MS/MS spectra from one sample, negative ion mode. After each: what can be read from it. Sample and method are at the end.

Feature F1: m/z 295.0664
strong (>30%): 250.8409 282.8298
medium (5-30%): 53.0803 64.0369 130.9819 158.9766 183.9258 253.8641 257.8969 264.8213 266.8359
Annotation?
Reads as inorganic or metal-containing ion. This scan alone may not settle the call. (p = 0.78) The spectrum may be mixed. Observed at 2.7 min. Energy setting: 40.

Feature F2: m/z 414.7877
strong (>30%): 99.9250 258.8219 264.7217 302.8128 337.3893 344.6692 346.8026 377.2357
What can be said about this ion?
Reads as inorganic or metal-containing ion. (p = 0.65). Observed at 2.7 min. Energy setting: 40.

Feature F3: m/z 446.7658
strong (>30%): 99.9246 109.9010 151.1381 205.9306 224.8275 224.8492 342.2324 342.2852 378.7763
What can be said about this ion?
Reads as inorganic or metal-containing ion. (p = 0.65). Observed at 2.7 min. Energy setting: 40.

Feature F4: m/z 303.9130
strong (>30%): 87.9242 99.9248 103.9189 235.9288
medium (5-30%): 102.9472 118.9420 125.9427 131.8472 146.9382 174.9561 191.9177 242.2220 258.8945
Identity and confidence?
Reads as inorganic or metal-containing ion. (p = 0.80). Observed at 2.7 min. Energy setting: 40.

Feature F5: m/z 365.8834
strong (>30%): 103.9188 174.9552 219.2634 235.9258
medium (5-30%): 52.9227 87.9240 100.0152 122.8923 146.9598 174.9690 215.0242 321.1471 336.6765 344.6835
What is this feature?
Reads as inorganic or metal-containing ion. (p = 0.80). Observed at 2.7 min. Energy setting: 40.

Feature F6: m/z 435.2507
strong (>30%): 267.2320 [C17H31O2-] 435.2529 [precursor]
medium (5-30%): 78.9578 [O3P-] 233.9025 251.2673 393.2325
Which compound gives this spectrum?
Best ion formula, uncertain: C21H40O7P-. (p = 0.74). Observed at 2.7 min. Energy setting: 40.

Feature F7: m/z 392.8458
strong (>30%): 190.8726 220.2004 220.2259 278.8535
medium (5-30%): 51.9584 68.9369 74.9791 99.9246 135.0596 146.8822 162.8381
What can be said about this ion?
Reads as inorganic or metal-containing ion. (p = 0.65). Observed at 2.7 min. Energy setting: 40.

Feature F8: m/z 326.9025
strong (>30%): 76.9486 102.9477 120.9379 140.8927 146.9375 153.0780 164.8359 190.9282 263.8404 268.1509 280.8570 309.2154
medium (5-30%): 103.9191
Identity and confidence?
Reads as inorganic or metal-containing ion. (p = 0.65). Observed at 2.7 min. Energy setting: 40.

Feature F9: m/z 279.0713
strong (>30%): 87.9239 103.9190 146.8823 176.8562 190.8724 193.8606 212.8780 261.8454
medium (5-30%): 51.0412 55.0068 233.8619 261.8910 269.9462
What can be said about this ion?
Reads as inorganic or metal-containing ion. (p = 0.80) The spectrum may be mixed. Observed at 2.7 min. Energy setting: 40.

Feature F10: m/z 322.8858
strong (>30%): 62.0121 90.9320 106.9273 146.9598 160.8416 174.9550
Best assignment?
Reads as inorganic or metal-containing ion. (p = 0.80) The spectrum may be mixed. Observed at 2.7 min. Energy setting: 40.

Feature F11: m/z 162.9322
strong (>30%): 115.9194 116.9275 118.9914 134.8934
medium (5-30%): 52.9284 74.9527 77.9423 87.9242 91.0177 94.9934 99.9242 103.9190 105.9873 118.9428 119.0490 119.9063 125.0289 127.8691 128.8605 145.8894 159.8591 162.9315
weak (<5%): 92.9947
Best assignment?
Reads as inorganic or metal-containing ion. (p = 0.80) The spectrum may be mixed. Observed at 2.7 min. Energy setting: 40.

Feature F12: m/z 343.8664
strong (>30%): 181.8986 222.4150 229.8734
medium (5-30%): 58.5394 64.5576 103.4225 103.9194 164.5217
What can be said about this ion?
Reads as inorganic or metal-containing ion. (p = 0.80) The spectrum may be mixed. Observed at 2.7 min. Energy setting: 40.

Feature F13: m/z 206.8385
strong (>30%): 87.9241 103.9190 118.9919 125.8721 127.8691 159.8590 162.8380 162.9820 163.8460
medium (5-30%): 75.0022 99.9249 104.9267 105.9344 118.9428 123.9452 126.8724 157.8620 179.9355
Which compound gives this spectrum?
Reads as inorganic or metal-containing ion. (p = 0.80) The spectrum may be mixed. Observed at 2.7 min. Energy setting: 40.

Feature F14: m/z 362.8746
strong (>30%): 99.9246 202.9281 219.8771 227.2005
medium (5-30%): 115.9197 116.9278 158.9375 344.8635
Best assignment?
Reads as inorganic or metal-containing ion. (p = 0.80). Observed at 2.7 min. Energy setting: 40.

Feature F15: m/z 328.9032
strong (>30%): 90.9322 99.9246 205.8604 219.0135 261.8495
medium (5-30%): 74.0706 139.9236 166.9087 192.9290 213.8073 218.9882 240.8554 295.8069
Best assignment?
Reads as inorganic or metal-containing ion. (p = 0.80). Observed at 2.7 min. Energy setting: 40.

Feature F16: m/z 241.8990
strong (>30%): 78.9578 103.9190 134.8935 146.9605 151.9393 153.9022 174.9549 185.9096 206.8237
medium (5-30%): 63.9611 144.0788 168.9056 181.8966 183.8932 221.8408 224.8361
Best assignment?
Reads as inorganic or metal-containing ion. (p = 0.80) The spectrum may be mixed. Observed at 2.7 min. Energy setting: 40.

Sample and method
Sample origin: Edwardsiella tarda
Mass spectrometer: Agilent 6470A
Time: 5 h
Medium: M9 minimal medium
Treatment: control (no arginine)
Strain: ATCC 15947
Material: Bacterial cells
This injection: sample source: Wild-type
Project: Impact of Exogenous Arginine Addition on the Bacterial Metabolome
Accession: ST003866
